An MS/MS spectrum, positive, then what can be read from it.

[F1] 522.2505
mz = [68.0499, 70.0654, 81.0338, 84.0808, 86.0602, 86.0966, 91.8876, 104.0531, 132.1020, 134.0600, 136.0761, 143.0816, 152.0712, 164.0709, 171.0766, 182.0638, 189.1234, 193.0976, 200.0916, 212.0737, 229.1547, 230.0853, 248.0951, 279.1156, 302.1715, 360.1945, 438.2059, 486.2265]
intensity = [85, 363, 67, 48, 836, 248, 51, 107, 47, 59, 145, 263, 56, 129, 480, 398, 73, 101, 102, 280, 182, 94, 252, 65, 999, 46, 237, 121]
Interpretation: Ion C22H40N3O9S+, likely [M+H]+ of C22H39N3O9S; structure open. This scan alone may not settle the call. Observed at 3.5 min.
Fragment ions: 68.0499: C4H6N+; 70.0654: C4H8N+; 81.0338: C5H5O+; 84.0808: C5H10N+; 86.0602: C4H8NO+; 86.0966: C5H12N+; 104.0531: C4H10NS+; 132.1020: C6H14NO2+; 134.0600: C8H8NO+; 136.0761: C8H10NO+; 143.0816: C6H11N2O2+; 152.0712: C8H10NO2+; 164.0709: C9H10NO2+; 171.0766: C7H11N2O3+; 182.0638: C9H12NOS+; 189.1234: C8H17N2O3+; 193.0976: C10H13N2O2+; 200.0916: C9H14NO4+; 212.0737: C10H14NO2S+; 229.1547: C11H21N2O3+; 230.0853: C10H16NO3S+; 248.0951: C10H18NO4S+; 279.1156: C14H19N2O2S+; 302.1715: C13H24N3O5+; 360.1945: C16H30N3O4S+; 438.2059: C21H32N3O5S+ loss of CH8O4; 486.2265: C22H36N3O7S+ loss of 2 H2O

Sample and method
Organism or sample type: Bacteroides thetaiotaomicron
Mass spectrometer: Q Exactive
Preparation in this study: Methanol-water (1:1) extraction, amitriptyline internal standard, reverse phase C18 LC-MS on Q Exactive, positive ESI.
Setting: anaerobic
Dose: 10 uL
Medium: diluted BHI
Treatment: phloretin
Extract: methanol-water (1:1)
Method: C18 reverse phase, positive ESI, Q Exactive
Material: culture supernatant
Strain: VPI-5482
Time: 12 h
Study: Bacteroides thetaiotaomicron
